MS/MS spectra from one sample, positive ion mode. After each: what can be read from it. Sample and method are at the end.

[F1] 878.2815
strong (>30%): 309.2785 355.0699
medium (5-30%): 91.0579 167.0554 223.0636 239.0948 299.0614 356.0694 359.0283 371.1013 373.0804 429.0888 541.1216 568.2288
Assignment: Likely siloxane background ion. A better scan would help confirm this. Elutes at 18.5 min.

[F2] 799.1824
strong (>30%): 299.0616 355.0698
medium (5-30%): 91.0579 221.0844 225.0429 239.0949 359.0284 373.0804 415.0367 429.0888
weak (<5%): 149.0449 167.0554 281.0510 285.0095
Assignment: Likely siloxane background ion. Elutes at 18.5 min.

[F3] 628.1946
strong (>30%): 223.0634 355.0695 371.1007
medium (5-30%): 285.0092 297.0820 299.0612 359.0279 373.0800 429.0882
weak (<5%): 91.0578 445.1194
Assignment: Likely siloxane background ion. Elutes at 17.0 min.

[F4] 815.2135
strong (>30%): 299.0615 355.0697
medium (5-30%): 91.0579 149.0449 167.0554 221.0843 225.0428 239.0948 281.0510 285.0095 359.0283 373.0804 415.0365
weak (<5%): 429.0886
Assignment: Likely siloxane background ion. Elutes at 18.7 min.

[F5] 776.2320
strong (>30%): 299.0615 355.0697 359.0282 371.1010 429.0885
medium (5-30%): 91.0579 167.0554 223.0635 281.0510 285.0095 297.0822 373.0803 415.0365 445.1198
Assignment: Likely siloxane background ion. Elutes at 18.3 min.

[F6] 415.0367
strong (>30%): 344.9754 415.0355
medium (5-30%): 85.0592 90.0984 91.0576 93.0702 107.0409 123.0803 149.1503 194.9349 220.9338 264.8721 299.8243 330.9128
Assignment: By mass alone: 123.0803 C8H11O+, 93.0702 C7H9+. No formula scored well. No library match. Elutes at 19.6 min.

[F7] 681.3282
strong (>30%): 649.3012 [C38H41N4O6+ (CH4O lost)] 681.3273 [C39H45N4O7+ precursor]
medium (5-30%): 563.3010 589.2803 [C36H37N4O4+ (C3H8O3 lost)] 607.2907 [C36H39N4O5+ (C3H6O2 lost)] 622.3142 [C37H42N4O5+•]
weak (<5%): 621.3064
Assignment: Ion C39H45N4O7+, likely [M+H]+ of C39H44N4O7; structure open. Class: Tetrapyrroles and derivatives. Elutes at 17.6 min.
Possible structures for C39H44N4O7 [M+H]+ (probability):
C=Cc1c(C)c2cc3nc(c4c5nc(cc6[nH]c(cc1[nH]2)c(C)c6CC)C(C)=C5C(=O)OC4(OC)C(=O)OC)C(CCC(=O)OCCC)C3C (in silico) 0.11
not listed 0.89

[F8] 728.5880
strong (>30%): 89.0602 133.0860 177.1121
medium (5-30%): 85.1017 [C6H13+] 87.0446 [C4H7O2+] 97.1016 [C7H13+] 111.1171 [C8H15+] 117.0912 [C6H13O2+] 221.1382 341.3412 [C22H45O2+] 385.3674 [C24H49O3+] 459.2798 [C20H43O11+] 711.5613 [C38H79O11+ (NH3 lost)] 728.5877 [C38H82NO11+ precursor]
Assignment: [M+NH4]+ of C38H78O11; a weak lead is CCCCCCCCCCCCCCCCCCOCCOCCOCCOCCOCCOCCOCCOCCOCCOCCO or something close to it. Elutes at 17.5 min.
Possible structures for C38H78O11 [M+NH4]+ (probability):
CCCCCCCCCCCCCCCCCCOCCOCCOCCOCCOCCOCCOCCOCCOCCOCCO 0.53
not listed 0.47

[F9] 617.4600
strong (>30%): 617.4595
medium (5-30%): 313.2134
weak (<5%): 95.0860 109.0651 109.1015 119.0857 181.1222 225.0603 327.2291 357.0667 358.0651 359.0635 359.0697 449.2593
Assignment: By mass alone: 119.0857 C9H11+, 109.1015 C8H13+, 109.0651 C7H9O+, 95.0860 C7H11+. No formula scored well. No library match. Elutes at 16.9 min.

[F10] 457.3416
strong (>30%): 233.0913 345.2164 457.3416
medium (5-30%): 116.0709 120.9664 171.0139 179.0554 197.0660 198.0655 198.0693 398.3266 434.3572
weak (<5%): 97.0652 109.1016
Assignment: By mass alone: 116.0709 C5H10NO2+, 109.1016 C8H13+, 97.0652 C6H9O+. No formula scored well. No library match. Elutes at 17.9 min.

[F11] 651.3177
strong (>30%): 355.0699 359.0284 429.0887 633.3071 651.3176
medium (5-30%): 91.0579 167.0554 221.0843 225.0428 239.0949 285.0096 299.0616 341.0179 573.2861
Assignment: Likely siloxane background ion. Elutes at 17.3 min.

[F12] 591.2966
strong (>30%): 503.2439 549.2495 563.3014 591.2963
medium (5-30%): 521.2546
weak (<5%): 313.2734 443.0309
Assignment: Neutral losses: CO to 563.3014, C3H6 to 549.2495. Tentative formulas, best first: C35H43O8+ 0.18; C36H39N4O4+ 0.16. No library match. Elutes at 17.8 min.

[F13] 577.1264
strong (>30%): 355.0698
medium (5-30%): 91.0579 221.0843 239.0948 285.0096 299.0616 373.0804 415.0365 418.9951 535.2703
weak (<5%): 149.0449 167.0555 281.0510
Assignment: Likely siloxane background ion. Elutes at 18.4 min.

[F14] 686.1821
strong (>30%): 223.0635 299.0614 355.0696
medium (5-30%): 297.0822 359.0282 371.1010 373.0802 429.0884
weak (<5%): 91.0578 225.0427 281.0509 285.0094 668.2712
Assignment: Likely siloxane background ion. Elutes at 18.2 min.

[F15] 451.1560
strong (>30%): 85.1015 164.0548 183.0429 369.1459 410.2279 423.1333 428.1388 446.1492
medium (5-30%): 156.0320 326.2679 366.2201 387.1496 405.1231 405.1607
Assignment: By mass alone: 85.1015 C6H13+. No formula scored well. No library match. Elutes at 19.3 min.

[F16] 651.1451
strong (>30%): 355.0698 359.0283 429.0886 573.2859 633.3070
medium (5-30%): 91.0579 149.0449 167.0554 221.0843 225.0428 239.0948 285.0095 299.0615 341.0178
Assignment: Likely siloxane background ion. Elutes at 17.4 min.

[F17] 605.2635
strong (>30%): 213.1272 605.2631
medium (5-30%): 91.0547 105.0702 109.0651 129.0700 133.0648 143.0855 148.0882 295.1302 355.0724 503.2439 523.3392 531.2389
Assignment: By mass alone: 143.0855 C11H11+, 129.0700 C10H9+, 109.0651 C7H9O+, 105.0702 C8H9+, 91.0547 C7H7+. No formula scored well. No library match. Elutes at 17.7 min.

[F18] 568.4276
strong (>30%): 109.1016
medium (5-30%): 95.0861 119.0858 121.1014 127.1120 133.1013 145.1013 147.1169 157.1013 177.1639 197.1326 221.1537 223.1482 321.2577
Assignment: By mass alone: 157.1013 C12H13+, 147.1169 C11H15+, 145.1013 C11H13+, 133.1013 C10H13+, 127.1120 C8H15O+, 121.1014 C9H13+, 119.0858 C9H11+, 109.1016 C8H13+, 95.0861 C7H11+. Tentative formulas, best first: C36H59NO2P+ 0.22. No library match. Elutes at 18.4 min.

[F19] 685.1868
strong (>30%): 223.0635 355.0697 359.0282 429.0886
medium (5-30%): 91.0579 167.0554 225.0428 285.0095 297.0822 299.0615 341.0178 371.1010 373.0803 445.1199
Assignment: Likely siloxane background ion. Elutes at 17.4 min.

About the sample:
Organism: Cyanobacteria
Instrument: Q Exactive
Preparation in this study: Crude extract, SPE fractions and purified compound analysed by UHR-MS/MS on a Q Exactive at 140k resolution.
Study design: Cyanobacterial crude extract, solid-phase extraction fractions and a purified Rivulariapeptolide were screened by high-resolution MS/MS. The aim was to find and characterise Rivulariapeptolide derivatives. There is no replicated experimental design.
Method: Q Exactive, 140k resolution
Extract: crude extract
Study: MS/MS screening of Rivulariapeptolide Extracts
Accession: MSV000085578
